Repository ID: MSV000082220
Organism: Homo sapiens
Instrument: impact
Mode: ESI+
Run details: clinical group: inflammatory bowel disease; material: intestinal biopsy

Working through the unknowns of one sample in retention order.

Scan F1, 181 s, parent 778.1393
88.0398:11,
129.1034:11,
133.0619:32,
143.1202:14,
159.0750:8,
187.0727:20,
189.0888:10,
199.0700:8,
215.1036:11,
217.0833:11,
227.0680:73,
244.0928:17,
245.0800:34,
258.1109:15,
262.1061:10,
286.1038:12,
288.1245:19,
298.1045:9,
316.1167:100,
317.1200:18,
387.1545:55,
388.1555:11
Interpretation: Fragments with one fitting formula: 129.1034 C6H13N2O+, 88.0398 C3H6NO2+.

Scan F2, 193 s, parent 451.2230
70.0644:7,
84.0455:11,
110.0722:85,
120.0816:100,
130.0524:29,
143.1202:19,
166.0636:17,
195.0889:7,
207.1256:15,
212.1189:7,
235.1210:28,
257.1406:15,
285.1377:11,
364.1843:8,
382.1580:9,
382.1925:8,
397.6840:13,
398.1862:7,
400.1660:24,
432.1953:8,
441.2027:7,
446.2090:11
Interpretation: Tentative composition C21H31N4O7+. Estimated probability 0.54.
Annotated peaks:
  84.0455 C4H6NO+
  110.0722 C5H8N3+
  120.0816 C8H10N+
  143.1202 C7H15N2O+
  235.1210 C11H15N4O2+
  257.1406 C13H21O5+
  285.1377 C15H17N4O2+
  400.1660 C21H24N2O6+•

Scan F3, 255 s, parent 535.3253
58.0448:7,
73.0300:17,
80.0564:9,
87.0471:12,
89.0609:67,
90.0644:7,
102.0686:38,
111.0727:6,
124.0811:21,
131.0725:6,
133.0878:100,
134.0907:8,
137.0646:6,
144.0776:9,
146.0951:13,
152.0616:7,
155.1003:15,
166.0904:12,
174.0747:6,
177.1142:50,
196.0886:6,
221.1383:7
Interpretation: Fragments with one fitting formula: 89.0609 C4H9O2+. Possible markers: 89.0609 (polyethylene glycol unit).

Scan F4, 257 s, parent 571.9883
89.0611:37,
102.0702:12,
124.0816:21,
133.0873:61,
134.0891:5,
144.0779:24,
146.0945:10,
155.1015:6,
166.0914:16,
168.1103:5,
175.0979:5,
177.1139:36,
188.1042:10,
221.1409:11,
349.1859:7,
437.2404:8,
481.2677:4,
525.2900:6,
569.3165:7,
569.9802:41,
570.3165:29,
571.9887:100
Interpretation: Fragments with one fitting formula: 89.0611 C4H9O2+. Possible markers: 89.0611 (polyethylene glycol unit).

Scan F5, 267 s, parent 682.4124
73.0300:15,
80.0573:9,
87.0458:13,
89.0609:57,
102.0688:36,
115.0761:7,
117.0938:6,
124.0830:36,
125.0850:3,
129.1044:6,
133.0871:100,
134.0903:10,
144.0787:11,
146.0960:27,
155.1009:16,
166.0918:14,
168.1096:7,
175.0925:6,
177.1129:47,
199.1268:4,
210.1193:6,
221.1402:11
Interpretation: Fragments with one fitting formula: 89.0609 C4H9O2+. Possible markers: 89.0609 (polyethylene glycol unit).

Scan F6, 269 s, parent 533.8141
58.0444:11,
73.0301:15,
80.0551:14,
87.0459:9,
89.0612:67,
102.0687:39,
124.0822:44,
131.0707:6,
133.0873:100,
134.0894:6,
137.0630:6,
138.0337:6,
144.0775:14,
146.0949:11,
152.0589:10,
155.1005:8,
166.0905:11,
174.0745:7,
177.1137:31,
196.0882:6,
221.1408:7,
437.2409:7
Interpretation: Fragments with one fitting formula: 89.0612 C4H9O2+. Possible markers: 89.0612 (polyethylene glycol unit).

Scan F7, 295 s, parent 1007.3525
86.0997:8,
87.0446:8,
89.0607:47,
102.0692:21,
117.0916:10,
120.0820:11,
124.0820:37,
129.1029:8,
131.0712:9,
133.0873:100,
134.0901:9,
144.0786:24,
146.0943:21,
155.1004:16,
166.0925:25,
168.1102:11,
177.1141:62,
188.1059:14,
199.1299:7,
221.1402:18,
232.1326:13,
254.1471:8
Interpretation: Fragments with one fitting formula: 120.0820 C8H10N+, 89.0607 C4H9O2+, 87.0446 C4H7O2+. Possible markers: 89.0607 (polyethylene glycol unit).

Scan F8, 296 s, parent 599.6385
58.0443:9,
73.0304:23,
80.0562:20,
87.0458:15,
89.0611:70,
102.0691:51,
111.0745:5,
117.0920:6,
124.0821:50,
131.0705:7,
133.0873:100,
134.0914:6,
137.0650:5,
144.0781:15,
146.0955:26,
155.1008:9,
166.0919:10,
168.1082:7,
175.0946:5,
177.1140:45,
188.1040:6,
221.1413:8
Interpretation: Fragments with one fitting formula: 117.0920 C6H13O2+, 89.0611 C4H9O2+. Possible markers: 89.0611 (polyethylene glycol unit).

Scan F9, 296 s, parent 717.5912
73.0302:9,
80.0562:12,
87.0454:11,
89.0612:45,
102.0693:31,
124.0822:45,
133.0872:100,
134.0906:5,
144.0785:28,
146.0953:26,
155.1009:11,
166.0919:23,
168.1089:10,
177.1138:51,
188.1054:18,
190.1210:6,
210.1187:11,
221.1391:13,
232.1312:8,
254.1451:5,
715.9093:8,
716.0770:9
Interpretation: Fragments with one fitting formula: 89.0612 C4H9O2+, 87.0454 C4H7O2+. Possible markers: 89.0612 (polyethylene glycol unit).

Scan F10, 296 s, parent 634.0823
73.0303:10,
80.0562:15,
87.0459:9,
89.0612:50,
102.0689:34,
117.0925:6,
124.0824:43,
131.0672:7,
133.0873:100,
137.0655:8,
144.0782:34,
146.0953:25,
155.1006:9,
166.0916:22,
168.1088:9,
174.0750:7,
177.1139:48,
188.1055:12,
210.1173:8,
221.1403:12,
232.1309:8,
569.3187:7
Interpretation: Fragments with one fitting formula: 117.0925 C6H13O2+, 89.0612 C4H9O2+. Possible markers: 89.0612 (polyethylene glycol unit).

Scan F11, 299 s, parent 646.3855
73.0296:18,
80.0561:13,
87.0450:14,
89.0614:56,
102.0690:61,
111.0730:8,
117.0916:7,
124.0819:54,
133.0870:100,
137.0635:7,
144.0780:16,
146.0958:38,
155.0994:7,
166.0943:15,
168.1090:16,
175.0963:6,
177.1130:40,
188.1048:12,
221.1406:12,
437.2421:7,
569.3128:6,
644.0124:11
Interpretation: Tentative composition C32H56NO12+. The call may need more than this one scan. Estimated probability 0.55.
Annotated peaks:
  73.0296 C3H5O2+
  87.0450 C4H7O2+
  89.0614 C4H9O2+
  117.0916 C6H13O2+
  437.2421 C20H37O10+

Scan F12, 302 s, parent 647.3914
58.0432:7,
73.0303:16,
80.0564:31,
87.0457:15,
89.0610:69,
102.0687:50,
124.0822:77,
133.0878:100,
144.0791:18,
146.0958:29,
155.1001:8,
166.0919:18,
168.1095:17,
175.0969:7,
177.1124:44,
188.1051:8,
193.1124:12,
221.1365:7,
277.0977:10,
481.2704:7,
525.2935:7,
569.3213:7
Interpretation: Fragments with one fitting formula: 89.0610 C4H9O2+. Possible markers: 89.0610 (polyethylene glycol unit).

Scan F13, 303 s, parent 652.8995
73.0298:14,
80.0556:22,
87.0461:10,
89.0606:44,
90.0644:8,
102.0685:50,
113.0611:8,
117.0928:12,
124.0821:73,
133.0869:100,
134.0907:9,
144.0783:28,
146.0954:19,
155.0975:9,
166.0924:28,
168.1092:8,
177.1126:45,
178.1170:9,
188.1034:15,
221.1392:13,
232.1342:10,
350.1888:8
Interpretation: Fragments with one fitting formula: 117.0928 C6H13O2+, 113.0611 C6H9O2+, 89.0606 C4H9O2+. Possible markers: 89.0606 (polyethylene glycol unit).

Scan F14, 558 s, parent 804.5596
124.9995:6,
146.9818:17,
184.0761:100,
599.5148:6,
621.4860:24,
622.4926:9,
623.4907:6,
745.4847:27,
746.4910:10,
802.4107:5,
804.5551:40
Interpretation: Composition C46H79NO8P+; not identified further.

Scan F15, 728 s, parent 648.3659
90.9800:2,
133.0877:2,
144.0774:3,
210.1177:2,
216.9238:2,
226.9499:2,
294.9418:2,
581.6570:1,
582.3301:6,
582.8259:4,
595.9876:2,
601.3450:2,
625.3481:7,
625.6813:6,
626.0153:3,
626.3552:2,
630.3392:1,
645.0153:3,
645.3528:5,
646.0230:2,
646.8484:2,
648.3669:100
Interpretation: Unknown.

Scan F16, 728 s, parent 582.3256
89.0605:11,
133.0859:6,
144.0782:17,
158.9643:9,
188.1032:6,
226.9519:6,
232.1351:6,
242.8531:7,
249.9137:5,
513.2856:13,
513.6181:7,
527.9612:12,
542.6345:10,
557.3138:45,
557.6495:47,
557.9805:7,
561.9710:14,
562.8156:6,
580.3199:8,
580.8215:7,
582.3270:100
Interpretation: Fragments with one fitting formula: 89.0605 C4H9O2+. Possible markers: 89.0605 (polyethylene glycol unit).
